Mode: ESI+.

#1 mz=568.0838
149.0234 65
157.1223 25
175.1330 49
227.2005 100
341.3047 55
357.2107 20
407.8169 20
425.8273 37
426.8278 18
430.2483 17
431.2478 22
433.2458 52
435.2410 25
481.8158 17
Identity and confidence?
Formula: undetermined. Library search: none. Retention time: 44.1 min.

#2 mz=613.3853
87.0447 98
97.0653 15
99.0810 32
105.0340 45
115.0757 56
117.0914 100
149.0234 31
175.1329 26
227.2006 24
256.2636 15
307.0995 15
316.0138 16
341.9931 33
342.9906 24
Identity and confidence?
Low-mass fragments fit 117.0914 C6H13O2+, 115.0757 C6H11O2+, 87.0447 C4H7O2+. Formula: undetermined. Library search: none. Retention time: 44.1 min.

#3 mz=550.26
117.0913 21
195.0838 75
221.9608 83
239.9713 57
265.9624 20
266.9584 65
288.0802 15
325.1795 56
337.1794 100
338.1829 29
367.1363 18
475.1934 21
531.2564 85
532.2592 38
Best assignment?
Low-mass fragments fit 117.0913 C6H13O2+. Formula: undetermined. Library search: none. Retention time: 44.1 min.

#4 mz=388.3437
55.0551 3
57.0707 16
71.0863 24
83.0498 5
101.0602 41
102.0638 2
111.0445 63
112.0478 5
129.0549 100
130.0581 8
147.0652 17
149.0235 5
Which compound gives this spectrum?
Low-mass fragments fit 129.0549 C6H9O3+, 111.0445 C6H7O2+, 101.0602 C5H9O2+. Formula: undetermined. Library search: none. Retention time: 44.1 min.

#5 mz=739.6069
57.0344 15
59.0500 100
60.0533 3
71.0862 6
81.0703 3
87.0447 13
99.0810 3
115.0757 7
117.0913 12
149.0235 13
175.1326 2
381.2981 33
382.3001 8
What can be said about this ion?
Low-mass fragments fit 117.0913 C6H13O2+, 115.0757 C6H11O2+, 87.0447 C4H7O2+. Formula: undetermined. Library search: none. Retention time: 44.1 min.

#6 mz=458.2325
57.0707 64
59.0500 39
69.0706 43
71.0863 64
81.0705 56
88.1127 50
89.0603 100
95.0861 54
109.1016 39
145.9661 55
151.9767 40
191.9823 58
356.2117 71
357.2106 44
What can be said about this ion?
Low-mass fragments fit 89.0603 C4H9O2+, 81.0705 C6H9+, 71.0863 C5H11+. Often a marker: 89.0603 (polyethylene glycol unit); isomers are possible. Formula: undetermined. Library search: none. Retention time: 44.2 min.

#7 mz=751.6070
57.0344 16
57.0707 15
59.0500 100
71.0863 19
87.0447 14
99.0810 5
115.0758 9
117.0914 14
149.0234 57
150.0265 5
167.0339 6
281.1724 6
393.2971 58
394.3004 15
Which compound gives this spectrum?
Low-mass fragments fit 117.0914 C6H13O2+, 71.0863 C5H11+, 59.0500 C3H7O+. Formula: undetermined. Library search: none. Retention time: 44.2 min.

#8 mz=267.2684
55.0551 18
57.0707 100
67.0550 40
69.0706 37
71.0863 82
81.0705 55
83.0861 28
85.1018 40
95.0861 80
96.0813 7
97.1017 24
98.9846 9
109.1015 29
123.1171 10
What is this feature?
Low-mass fragments fit 95.0861 C7H11+, 81.0705 C6H9+, 71.0863 C5H11+. Formula: undetermined. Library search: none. Retention time: 44.2 min.

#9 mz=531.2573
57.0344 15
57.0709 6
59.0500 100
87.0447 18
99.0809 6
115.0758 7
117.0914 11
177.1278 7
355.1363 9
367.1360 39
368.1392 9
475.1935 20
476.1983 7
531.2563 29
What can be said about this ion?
Low-mass fragments fit 117.0914 C6H13O2+, 87.0447 C4H7O2+, 59.0500 C3H7O+. Formula: undetermined. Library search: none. Retention time: 44.2 min.

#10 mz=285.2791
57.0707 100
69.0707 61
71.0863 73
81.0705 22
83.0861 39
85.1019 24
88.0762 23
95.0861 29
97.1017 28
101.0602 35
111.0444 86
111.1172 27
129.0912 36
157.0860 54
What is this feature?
Low-mass fragments fit 83.0861 C6H11+, 71.0863 C5H11+, 69.0707 C5H9+. Formula: undetermined. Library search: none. Retention time: 44.2 min.

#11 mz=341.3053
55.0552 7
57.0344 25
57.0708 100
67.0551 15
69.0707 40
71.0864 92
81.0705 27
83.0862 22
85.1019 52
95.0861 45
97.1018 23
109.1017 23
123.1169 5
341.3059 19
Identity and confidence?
Low-mass fragments fit 95.0861 C7H11+, 85.1019 C6H13+, 71.0864 C5H11+. Formula: undetermined. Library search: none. Retention time: 44.2 min.

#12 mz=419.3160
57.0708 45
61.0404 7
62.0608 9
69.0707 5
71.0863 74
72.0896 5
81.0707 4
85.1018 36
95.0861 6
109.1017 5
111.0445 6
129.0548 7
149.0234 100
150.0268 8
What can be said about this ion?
Low-mass fragments fit 85.1018 C6H13+, 71.0863 C5H11+, 62.0608 C2H8NO+. Formula: undetermined. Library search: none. Retention time: 44.2 min.

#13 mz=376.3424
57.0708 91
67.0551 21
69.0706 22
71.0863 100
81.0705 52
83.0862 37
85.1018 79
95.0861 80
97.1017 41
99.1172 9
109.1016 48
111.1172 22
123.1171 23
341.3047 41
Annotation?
Low-mass fragments fit 95.0861 C7H11+, 85.1018 C6H13+, 71.0863 C5H11+. Formula: undetermined. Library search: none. Retention time: 44.2 min.

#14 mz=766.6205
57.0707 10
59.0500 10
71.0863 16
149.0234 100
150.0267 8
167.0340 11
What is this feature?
Low-mass fragments fit 71.0863 C5H11+, 59.0500 C3H7O+, 57.0707 C4H9+. Formula: undetermined. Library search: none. Retention time: 44.2 min.

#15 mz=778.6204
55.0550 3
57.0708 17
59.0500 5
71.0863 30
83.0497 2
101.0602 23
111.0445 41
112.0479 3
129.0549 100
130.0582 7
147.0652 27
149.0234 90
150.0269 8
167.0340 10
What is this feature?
Low-mass fragments fit 129.0549 C6H9O3+, 111.0445 C6H7O2+, 71.0863 C5H11+. Formula: undetermined. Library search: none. Retention time: 44.3 min.

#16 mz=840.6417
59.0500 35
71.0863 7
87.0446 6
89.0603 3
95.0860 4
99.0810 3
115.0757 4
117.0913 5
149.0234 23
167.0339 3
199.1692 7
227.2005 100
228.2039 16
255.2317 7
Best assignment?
Low-mass fragments fit 87.0446 C4H7O2+, 71.0863 C5H11+, 59.0500 C3H7O+. Formula: undetermined. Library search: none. Retention time: 44.3 min.

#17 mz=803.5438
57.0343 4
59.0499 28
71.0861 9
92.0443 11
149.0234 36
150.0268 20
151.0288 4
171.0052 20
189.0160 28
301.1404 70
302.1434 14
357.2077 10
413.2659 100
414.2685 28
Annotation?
Low-mass fragments fit 71.0861 C5H11+, 59.0499 C3H7O+. Formula: undetermined. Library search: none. Retention time: 44.3 min.

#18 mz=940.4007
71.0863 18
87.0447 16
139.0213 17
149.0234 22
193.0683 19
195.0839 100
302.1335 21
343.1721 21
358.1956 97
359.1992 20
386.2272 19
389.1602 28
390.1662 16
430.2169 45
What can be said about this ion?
Low-mass fragments fit 87.0447 C4H7O2+, 71.0863 C5H11+. Formula: undetermined. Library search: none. Retention time: 44.3 min.

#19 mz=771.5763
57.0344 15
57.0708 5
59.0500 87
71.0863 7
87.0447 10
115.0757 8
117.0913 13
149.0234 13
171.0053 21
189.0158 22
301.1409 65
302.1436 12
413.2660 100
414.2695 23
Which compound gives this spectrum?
Low-mass fragments fit 117.0913 C6H13O2+, 87.0447 C4H7O2+, 59.0500 C3H7O+. Formula: undetermined. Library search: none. Retention time: 44.3 min.

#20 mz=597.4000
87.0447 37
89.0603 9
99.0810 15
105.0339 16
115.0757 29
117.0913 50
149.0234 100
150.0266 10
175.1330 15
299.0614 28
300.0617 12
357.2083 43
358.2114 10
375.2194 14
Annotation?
Low-mass fragments fit 117.0913 C6H13O2+, 115.0757 C6H11O2+, 87.0447 C4H7O2+. Formula: undetermined. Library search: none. Retention time: 44.4 min.

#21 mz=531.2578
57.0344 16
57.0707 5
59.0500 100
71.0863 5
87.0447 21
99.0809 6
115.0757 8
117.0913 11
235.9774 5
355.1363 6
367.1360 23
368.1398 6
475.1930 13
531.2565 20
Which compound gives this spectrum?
Low-mass fragments fit 117.0913 C6H13O2+, 87.0447 C4H7O2+, 59.0500 C3H7O+. Formula: undetermined. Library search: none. Retention time: 44.4 min.

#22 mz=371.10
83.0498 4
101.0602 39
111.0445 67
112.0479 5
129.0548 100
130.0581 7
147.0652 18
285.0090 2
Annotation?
Low-mass fragments fit 129.0548 C6H9O3+, 111.0445 C6H7O2+, 101.0602 C5H9O2+. Formula: undetermined. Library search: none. Retention time: 44.4 min.

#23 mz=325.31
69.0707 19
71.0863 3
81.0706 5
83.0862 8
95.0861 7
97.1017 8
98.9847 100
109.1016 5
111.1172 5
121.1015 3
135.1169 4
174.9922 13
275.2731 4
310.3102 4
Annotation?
Low-mass fragments fit 97.1017 C7H13+, 83.0862 C6H11+, 69.0707 C5H9+. Formula: undetermined. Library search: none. Retention time: 44.4 min.

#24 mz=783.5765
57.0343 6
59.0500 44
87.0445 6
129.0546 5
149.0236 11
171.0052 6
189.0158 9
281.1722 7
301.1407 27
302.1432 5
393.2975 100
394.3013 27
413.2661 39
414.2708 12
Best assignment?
Low-mass fragments fit 87.0445 C4H7O2+, 57.0343 C3H5O+. Formula: undetermined. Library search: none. Retention time: 44.4 min.

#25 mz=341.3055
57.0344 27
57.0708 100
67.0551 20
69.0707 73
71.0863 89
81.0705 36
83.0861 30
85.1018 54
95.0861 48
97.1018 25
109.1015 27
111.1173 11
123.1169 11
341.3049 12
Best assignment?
Low-mass fragments fit 85.1018 C6H13+, 71.0863 C5H11+, 69.0707 C5H9+. Formula: undetermined. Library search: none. Retention time: 44.4 min.

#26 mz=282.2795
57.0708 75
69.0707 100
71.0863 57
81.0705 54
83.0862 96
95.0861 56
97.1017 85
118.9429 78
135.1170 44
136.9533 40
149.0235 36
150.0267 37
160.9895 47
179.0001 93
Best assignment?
Low-mass fragments fit 97.1017 C7H13+, 83.0862 C6H11+, 69.0707 C5H9+. Formula: undetermined. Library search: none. Retention time: 44.4 min.

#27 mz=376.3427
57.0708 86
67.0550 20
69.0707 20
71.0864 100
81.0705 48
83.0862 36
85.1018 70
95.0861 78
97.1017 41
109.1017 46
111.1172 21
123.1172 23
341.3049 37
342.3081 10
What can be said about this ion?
Low-mass fragments fit 95.0861 C7H11+, 85.1018 C6H13+, 71.0864 C5H11+. Formula: undetermined. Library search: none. Retention time: 44.4 min.

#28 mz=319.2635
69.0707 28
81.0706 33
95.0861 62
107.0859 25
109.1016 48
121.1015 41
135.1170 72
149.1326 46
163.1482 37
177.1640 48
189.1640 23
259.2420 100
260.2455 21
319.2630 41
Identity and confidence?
Low-mass fragments fit 135.1170 C10H15+, 109.1016 C8H13+, 95.0861 C7H11+. Formula: undetermined. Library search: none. Retention time: 44.4 min.

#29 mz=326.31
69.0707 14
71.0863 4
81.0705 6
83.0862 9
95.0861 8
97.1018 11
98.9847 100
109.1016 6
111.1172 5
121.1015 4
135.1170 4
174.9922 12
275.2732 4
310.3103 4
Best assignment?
Low-mass fragments fit 97.1018 C7H13+, 83.0862 C6H11+, 69.0707 C5H9+. Formula: undetermined. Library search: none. Retention time: 44.4 min.

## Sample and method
Sample origin: Entotheonella (enriched from Theonella swinhoei)
Mass spectrometer: Q Exactive
Preparation in this study: Whole sponge extracts and extracts of Entotheonella-enriched cell fractions from differential centrifugation; UPLC-MS/MS or nanoLC-MS/MS on a Q Exactive.
Data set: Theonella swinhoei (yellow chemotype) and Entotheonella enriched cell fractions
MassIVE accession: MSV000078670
